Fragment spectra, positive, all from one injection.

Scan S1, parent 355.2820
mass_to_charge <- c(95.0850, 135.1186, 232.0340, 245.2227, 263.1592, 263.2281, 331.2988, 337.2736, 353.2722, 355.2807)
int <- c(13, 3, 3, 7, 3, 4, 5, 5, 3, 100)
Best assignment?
Ion formula probably C21H39O4+. Observed at 594 s.

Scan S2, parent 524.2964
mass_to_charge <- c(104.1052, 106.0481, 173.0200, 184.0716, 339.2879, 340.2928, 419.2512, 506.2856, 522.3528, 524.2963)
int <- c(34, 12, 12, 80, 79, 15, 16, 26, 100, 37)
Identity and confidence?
Composition C24H47NO9P+; not identified further. (p = 1.00). Observed at 525 s.
Assigned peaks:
- 104.1052 = C5H14NO+
- 106.0481 = C3H8NO3+
- 173.0200 = C3H10O6P+
- 184.0716 = C5H15NO4P+
- 339.2879 = C21H39O3+
- 419.2512 = C21H40O6P+
- 506.2856 = C24H45NO8P+ (loss of H2O)
- 524.2963 = C24H47NO9P+ precursor

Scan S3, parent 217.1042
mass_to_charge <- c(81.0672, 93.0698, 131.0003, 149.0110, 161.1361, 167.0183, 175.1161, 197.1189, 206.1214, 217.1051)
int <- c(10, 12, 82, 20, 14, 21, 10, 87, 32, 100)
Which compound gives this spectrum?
Low-mass fragments fit 93.0698 C7H9+. Formula: undetermined. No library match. Observed at 592 s.

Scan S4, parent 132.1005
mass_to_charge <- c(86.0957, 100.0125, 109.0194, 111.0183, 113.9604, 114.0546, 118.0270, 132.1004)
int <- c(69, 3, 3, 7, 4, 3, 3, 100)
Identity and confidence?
Precursor loses CH2O2 to 86.0957. Low-mass fragments fit 86.0957 C5H12N+. Formula: undetermined. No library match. Observed at 540 s.

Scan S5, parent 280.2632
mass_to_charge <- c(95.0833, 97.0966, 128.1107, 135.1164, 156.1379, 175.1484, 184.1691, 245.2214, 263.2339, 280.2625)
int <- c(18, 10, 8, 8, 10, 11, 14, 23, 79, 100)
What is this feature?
A weak lead: FA 18:2 amide, C18H33NO, [M+H]+. (p = 0.58). Observed at 587 s.
Assigned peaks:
- 135.1164 = C10H15+
- 156.1379 = C9H18NO+
- 184.1691 = C11H22NO+ (loss of C7H12)
- 263.2339 = C18H31O+ (loss of NH3)
- 280.2625 = C18H34NO+ precursor

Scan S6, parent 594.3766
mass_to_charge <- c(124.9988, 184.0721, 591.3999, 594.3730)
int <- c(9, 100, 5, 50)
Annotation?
Probably PC 21:1;O, C29H56NO9P, as [M+H]+. (p = 0.78). Observed at 537 s.
Assigned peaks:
- 124.9988 = C2H6O4P+
- 184.0721 = C5H15NO4P+
- 594.3730 = C29H57NO9P+ precursor

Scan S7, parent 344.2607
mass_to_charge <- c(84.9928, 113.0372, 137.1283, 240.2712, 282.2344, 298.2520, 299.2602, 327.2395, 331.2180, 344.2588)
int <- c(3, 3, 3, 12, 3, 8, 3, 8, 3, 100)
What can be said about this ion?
Ion formula probably C19H38NO2S+. This scan alone may not settle the call. Observed at 576 s.

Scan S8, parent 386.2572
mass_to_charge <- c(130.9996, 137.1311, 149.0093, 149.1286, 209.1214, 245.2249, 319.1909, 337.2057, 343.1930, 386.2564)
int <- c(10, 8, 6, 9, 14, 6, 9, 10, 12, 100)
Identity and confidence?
Low-mass fragments fit 137.1311 C10H17+. Formula: undetermined. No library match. Observed at 592 s.

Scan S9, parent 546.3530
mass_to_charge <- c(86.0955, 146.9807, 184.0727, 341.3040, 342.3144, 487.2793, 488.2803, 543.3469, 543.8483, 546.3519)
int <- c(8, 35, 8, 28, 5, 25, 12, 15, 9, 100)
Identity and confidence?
Probably LPC 18:0, C26H54NO7P, as [M+Na]+. (p = 0.73). Observed at 544 s.
Assigned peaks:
- 86.0955 = C5H12N+
- 146.9807 = C2H5NaO4P+
- 341.3040 = C21H41O3+
- 342.3144 = C24H40N+
- 546.3519 = C26H54NNaO7P+ precursor

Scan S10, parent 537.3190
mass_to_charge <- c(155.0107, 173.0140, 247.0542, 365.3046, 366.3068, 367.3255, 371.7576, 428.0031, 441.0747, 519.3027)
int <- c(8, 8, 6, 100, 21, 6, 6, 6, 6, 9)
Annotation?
Ion formula probably C26H50O9P+. This scan alone may not settle the call. Observed at 574 s.

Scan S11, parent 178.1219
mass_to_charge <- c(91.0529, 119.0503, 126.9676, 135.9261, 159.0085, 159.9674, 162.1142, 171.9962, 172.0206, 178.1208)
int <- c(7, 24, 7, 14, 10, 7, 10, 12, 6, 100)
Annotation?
Ion formula probably C11H16NO+. Observed at 559 s.

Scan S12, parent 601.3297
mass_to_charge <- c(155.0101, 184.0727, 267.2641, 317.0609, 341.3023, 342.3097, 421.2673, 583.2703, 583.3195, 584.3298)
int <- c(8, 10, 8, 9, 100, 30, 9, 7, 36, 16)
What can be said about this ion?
Probably LPI 18:0, C27H53O12P, as [M+H]+. (p = 0.89). Observed at 571 s.
Assigned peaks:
- 155.0101 = C3H8O5P+
- 341.3023 = C21H41O3+
- 421.2673 = C21H42O6P+
- 583.3195 = C27H52O11P+ (loss of H2O)

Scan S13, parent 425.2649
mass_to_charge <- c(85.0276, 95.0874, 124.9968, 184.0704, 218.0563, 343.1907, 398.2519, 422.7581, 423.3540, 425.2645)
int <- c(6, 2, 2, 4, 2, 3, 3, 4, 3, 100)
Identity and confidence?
Precursor loses HCN to 398.2519. Low-mass fragments fit 85.0276 C4H5O2+. Formula: undetermined. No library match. Observed at 584 s.

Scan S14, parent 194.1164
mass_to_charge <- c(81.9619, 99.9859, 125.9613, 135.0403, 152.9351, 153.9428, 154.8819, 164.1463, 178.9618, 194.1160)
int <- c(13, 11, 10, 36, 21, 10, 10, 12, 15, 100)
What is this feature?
Ion formula probably C11H16NO2+. This scan alone may not settle the call. Much of the strong signal is not assigned to this ion. Observed at 598 s.

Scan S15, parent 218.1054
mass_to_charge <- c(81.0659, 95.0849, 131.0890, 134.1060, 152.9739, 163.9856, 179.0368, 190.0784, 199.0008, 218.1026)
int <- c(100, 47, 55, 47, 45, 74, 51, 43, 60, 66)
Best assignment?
Low-mass fragments fit 95.0849 C7H11+. Formula: undetermined. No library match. Observed at 590 s.

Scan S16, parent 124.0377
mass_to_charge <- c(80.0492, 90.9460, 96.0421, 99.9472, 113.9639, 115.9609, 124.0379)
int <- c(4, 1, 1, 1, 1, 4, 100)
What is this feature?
Precursor loses CO to 96.0421. Low-mass fragments fit 80.0492 C5H6N+. Formula: undetermined. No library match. Observed at 566 s.

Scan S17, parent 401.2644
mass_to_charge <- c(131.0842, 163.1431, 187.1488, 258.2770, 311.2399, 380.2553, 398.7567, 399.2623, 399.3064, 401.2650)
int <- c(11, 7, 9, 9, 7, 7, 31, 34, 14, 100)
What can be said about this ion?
Ion formula probably C23H38NaO4+. Another ion of the same compound would help confirm this. Observed at 584 s.

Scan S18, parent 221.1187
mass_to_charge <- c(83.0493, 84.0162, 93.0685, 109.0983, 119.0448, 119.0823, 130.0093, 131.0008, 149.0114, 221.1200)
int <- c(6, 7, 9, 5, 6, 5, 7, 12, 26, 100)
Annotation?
Low-mass fragments fit 83.0493 C5H7O+. Formula: undetermined. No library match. Observed at 585 s.

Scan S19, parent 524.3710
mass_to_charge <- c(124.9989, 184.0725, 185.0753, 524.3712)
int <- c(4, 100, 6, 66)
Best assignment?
Formula: undetermined. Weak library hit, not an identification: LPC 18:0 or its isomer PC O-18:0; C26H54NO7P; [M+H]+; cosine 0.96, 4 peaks. Observed at 545 s.

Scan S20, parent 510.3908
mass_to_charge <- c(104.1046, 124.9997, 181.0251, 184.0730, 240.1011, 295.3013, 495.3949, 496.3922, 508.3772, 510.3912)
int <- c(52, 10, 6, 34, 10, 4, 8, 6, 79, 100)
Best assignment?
Ion formula probably C26H57NO6P+. This scan alone may not settle the call. Observed at 568 s.

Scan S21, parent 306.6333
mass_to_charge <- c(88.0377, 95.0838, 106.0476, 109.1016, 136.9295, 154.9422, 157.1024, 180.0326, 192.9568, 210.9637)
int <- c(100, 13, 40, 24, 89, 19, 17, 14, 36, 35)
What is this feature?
Low-mass fragments fit 88.0377 C3H6NO2+. Formula: undetermined. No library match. Observed at 531 s.

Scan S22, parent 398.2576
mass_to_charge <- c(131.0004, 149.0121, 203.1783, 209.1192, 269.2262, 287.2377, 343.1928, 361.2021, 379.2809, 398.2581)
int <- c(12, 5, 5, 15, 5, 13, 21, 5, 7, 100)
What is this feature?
Formula: undetermined. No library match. Observed at 589 s.

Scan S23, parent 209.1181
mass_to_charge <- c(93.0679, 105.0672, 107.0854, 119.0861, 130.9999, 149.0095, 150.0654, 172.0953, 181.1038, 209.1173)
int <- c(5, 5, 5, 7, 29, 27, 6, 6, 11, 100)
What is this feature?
Low-mass fragments fit 107.0854 C8H11+. Formula: undetermined. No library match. Observed at 590 s.

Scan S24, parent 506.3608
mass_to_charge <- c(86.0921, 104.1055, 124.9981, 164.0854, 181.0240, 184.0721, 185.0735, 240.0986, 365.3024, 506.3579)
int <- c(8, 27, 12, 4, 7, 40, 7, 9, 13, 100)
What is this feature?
Likely formula C26H52NO6P ([M+H]+, ion C26H53NO6P+). (p = 0.82). Observed at 533 s.
Assigned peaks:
- 104.1055 = C5H14NO+
- 124.9981 = C2H6O4P+
- 181.0240 = C5H10O5P+
- 184.0721 = C5H15NO4P+
- 365.3024 = C23H41O3+
- 506.3579 = C26H53NO6P+ precursor

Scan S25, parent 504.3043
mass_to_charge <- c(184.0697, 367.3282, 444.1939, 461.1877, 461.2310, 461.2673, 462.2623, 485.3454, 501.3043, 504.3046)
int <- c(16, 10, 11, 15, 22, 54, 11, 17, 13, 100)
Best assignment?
Ion formula probably C23H48NNaO7P+. Observed at 551 s.

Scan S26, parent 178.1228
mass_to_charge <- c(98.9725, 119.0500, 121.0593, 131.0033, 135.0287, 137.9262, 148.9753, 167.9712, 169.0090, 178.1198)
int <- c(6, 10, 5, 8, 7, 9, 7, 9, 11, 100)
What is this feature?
Ion formula probably C11H16NO+. This scan alone may not settle the call. Observed at 596 s.

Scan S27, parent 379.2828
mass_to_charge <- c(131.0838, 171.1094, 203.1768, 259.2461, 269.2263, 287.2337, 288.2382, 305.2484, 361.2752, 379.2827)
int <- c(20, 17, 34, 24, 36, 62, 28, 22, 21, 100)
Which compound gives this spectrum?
Composition C23H39O4+; not identified further. Observed at 584 s.

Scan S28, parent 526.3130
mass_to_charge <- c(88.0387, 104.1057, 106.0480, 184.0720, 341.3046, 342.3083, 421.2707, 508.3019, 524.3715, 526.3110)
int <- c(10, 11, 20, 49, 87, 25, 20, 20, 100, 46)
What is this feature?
Composition C24H49NO9P+; not identified further. Observed at 560 s.

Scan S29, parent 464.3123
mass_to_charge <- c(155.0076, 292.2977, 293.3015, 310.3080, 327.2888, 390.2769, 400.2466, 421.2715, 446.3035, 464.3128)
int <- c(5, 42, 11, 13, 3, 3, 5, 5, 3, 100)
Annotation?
A weak lead: LPE O-18:2, C23H46NO6P, [M+H]+. This scan alone may not settle the call. (p = 0.60). Observed at 527 s.
Assigned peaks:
- 292.2977 = C20H38N+
- 310.3080 = C20H40NO+
- 327.2888 = C20H39O3+
- 464.3128 = C23H47NO6P+ precursor

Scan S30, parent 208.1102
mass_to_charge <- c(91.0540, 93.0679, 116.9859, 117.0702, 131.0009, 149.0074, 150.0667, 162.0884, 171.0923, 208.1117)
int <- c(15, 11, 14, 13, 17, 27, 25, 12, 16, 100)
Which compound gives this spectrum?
Low-mass fragments fit 91.0540 C7H7+. Formula: undetermined. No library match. Observed at 561 s.

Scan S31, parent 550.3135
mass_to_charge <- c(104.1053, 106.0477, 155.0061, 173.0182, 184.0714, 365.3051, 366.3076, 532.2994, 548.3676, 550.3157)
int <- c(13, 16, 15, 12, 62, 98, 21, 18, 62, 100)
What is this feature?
Precursor loses H2O to 532.2994. Low-mass fragments fit 104.1053 C5H14NO+. Formula: undetermined. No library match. Observed at 536 s.

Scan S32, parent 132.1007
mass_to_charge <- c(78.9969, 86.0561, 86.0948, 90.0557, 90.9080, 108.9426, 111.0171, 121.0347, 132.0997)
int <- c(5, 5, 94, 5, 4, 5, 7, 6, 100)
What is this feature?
Likely formula C6H13NO2 ([M+H]+, ion C6H14NO2+). This scan alone may not settle the call. (p = 0.88). Observed at 573 s.
Assigned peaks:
- 86.0948 = C5H12N+ (loss of CH2O2)
- 132.0997 = C6H14NO2+ precursor
Ranked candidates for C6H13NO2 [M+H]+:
- Isoleucine, CCC(C)C(N)C(=O)O: 0.17
- Leucine, CC(C)CC(N)C(=O)O: 0.04
- 3-aminopentan-3-yl formate, CCC(N)(CC)OC=O: 0.03
- other: 0.76

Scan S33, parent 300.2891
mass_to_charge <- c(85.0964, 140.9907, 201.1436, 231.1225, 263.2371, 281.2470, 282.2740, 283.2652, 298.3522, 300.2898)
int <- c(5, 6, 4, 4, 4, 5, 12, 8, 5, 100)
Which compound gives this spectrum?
Formula: undetermined. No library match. Observed at 577 s.

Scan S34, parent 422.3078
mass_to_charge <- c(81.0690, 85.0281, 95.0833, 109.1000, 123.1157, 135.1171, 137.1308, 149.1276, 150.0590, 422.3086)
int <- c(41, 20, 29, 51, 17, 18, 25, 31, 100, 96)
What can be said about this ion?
Low-mass fragments fit 137.1308 C10H17+, 123.1157 C9H15+, 109.1000 C8H13+, 85.0281 C4H5O2+, 81.0690 C6H9+. Formula: undetermined. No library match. Observed at 551 s.

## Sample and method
Sample origin: Mus musculus
Acquired on: maXis
Project: CalTech murine model autism study
